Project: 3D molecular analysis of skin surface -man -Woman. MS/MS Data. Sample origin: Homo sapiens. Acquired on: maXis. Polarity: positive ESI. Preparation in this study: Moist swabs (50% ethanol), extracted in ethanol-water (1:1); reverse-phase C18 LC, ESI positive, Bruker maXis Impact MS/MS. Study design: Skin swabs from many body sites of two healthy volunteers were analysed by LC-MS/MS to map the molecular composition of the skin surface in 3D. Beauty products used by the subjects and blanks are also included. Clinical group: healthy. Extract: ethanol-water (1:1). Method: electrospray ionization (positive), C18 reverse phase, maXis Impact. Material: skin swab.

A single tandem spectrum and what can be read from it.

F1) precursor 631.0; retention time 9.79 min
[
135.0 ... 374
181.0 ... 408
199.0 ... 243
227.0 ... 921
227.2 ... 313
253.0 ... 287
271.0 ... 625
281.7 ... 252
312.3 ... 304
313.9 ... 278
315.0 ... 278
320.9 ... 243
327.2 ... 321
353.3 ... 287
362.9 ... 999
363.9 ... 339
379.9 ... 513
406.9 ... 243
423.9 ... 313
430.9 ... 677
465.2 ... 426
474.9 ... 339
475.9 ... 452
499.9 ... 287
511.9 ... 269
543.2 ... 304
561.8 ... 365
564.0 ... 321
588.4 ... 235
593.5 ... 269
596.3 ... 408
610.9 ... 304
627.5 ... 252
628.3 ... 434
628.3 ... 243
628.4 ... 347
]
Likely inorganic or metal-containing ion. (p = 0.65)
